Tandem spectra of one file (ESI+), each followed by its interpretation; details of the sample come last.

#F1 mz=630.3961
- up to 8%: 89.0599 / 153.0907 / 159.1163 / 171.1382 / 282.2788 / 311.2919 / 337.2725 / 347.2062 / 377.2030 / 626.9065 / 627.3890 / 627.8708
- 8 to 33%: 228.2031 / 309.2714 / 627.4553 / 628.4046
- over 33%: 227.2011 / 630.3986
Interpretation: Fragments with one fitting formula: 159.1163 C12H15+, 153.0907 C9H13O2+, 89.0599 C4H9O2+. Commonly read as 89.0599 (polyethylene glycol unit), though other structures fit. tR 8.4 min.

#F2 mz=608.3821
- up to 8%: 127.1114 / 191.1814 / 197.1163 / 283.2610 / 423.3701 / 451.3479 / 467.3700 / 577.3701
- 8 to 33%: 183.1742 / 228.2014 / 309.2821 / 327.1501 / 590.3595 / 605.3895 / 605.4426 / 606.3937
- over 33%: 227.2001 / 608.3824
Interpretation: Fragments with one fitting formula: 127.1114 C8H15O+. tR 8.4 min.

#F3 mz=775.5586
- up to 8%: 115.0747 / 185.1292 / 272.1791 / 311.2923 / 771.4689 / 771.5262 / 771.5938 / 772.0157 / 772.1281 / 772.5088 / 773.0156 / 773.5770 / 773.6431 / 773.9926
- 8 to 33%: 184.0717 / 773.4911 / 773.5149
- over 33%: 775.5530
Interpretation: Ion formula probably C41H80N2O9P+. tR 8.4 min.

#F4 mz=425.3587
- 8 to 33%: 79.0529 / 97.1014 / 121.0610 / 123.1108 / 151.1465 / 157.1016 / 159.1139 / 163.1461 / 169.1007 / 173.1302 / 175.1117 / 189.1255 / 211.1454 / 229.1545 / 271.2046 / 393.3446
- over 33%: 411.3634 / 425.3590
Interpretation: Ion formula probably C24H50NaO4+. Another ion of the same compound would help confirm this. tR 8.4 min.

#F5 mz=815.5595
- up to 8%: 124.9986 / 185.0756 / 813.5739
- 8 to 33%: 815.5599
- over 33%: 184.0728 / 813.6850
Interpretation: Ion formula probably C42H82NNaO10P+. The selected precursor is its M+1 isotope peak. Estimated probability 0.60. tR 8.5 min.

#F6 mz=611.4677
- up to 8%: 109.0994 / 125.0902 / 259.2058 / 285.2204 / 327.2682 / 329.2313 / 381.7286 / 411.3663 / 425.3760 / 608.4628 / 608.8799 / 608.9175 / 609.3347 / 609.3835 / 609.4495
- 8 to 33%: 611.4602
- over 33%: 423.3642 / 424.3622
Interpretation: Ion formula probably C39H63O5+. This scan alone may not settle the call. tR 8.6 min.

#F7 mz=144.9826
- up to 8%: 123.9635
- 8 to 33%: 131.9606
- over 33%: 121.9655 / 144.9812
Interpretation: Reads as inorganic or metal-containing ion. Estimated probability 0.80. tR 8.6 min.

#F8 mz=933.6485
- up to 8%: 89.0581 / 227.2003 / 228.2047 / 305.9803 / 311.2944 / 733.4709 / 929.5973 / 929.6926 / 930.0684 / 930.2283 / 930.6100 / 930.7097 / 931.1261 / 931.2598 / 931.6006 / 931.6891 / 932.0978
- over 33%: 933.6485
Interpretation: Ion formula probably C48H94NaO15+. Another ion of the same compound would help confirm this. tR 8.6 min.

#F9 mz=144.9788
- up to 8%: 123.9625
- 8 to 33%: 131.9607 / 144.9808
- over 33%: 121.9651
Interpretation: Reads as inorganic or metal-containing ion. This scan alone may not settle the call. Estimated probability 0.78. tR 8.6 min.

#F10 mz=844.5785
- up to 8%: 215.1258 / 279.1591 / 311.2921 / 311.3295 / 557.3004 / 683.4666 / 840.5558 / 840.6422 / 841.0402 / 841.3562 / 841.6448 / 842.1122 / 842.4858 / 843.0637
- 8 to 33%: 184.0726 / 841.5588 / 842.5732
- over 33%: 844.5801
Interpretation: Ion formula probably C47H84NNaO8P+. Another ion of the same compound would help confirm this. tR 8.6 min.

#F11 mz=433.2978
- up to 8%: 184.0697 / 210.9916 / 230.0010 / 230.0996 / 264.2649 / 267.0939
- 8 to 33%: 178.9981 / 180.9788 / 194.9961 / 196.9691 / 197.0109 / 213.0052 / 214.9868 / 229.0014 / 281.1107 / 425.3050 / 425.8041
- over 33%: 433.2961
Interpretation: Unassigned. tR 8.6 min.

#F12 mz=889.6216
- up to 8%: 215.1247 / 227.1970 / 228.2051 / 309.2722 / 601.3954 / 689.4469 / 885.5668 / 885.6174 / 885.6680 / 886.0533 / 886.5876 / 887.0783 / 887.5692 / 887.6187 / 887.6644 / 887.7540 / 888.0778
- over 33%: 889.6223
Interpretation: Ion formula probably C46H90NaO14+. This scan alone may not settle the call. tR 8.6 min.

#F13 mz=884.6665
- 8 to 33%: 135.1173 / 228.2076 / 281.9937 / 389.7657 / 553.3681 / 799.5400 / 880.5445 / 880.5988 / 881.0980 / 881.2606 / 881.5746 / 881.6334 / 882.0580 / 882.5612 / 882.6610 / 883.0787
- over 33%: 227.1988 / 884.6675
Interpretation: Ion formula probably C46H94NO14+. This scan alone may not settle the call. tR 8.7 min.

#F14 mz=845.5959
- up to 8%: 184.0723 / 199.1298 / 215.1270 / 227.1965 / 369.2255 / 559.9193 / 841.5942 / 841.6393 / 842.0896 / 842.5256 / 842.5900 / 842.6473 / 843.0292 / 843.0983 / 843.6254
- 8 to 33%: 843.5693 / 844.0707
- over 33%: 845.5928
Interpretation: Ion formula probably C44H86NaO13+. This scan alone may not settle the call. tR 8.7 min.

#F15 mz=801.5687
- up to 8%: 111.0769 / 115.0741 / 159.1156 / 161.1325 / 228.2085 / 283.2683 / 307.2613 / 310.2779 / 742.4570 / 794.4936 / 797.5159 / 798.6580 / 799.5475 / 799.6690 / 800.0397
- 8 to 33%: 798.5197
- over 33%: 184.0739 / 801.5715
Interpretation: Fragments with one fitting formula: 161.1325 C12H17+, 159.1156 C12H15+. tR 8.8 min.

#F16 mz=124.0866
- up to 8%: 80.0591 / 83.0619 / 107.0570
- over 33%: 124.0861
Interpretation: Ion formula probably C6H10N3+. tR 8.8 min.

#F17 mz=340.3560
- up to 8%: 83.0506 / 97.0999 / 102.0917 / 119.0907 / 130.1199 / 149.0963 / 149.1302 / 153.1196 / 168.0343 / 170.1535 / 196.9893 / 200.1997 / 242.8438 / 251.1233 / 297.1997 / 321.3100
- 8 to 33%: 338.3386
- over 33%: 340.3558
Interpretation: Ion formula probably C22H46NO+. This scan alone may not settle the call. tR 8.8 min.

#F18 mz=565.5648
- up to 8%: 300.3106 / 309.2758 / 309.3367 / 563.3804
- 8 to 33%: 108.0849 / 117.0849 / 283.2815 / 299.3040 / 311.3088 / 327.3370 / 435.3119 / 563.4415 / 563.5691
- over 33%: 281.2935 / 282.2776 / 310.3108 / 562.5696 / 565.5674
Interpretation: [M+H]+ of C36H72N2O2; probably N-[2-(hexadecanoylamino)ethyl]octadecanamide, CCCCCCCCCCCCCCCCCC(=O)NCCNC(=O)CCCCCCCCCCCCCCC or a near isomer. tR 8.8 min.

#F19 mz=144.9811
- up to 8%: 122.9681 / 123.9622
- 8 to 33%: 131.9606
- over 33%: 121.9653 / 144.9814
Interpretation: Reads as inorganic or metal-containing ion. Estimated probability 0.80. tR 8.8 min.

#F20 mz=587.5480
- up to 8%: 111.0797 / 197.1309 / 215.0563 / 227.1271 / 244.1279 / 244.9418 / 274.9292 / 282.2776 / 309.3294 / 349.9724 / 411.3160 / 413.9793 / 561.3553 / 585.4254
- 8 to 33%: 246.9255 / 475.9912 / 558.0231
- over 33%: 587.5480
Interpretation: Composition C36H72N2NaO2+; not identified further. Another ion of the same compound would help confirm this. tR 8.9 min.

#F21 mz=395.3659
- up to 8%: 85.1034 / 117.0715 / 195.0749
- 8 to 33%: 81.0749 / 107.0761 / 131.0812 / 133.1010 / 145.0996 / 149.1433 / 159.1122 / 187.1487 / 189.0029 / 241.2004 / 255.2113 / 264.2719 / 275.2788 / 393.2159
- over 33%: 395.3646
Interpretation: Ion formula probably C29H47+. This scan alone may not settle the call. tR 8.9 min.

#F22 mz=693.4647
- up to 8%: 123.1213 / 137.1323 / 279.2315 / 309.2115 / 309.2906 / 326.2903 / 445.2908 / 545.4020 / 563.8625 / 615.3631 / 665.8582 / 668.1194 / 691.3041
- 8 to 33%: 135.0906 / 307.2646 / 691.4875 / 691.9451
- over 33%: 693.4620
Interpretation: Fragments with one fitting formula: 137.1323 C10H17+, 135.0906 C8H11N2+. tR 8.9 min.

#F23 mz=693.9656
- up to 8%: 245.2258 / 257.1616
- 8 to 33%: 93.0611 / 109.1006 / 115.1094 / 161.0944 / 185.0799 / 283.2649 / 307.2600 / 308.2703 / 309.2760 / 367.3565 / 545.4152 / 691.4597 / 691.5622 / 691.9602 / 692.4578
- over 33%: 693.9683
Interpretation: Fragments with one fitting formula: 109.1006 C8H13+. tR 9.0 min.

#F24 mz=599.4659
- up to 8%: 115.0771 / 117.0891 / 157.1037 / 267.1722 / 302.2077 / 318.1783 / 413.3666 / 597.3224
- 8 to 33%: 317.1714 / 412.3655
- over 33%: 411.3615 [C29H47O+]
Interpretation: Composition C38H63O5+; not identified further. This scan alone may not settle the call. Estimated probability 0.92. tR 9.0 min.

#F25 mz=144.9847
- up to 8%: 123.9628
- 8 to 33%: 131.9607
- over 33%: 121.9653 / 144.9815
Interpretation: Reads as inorganic or metal-containing ion. This scan alone may not settle the call. Estimated probability 0.78. tR 9.0 min.
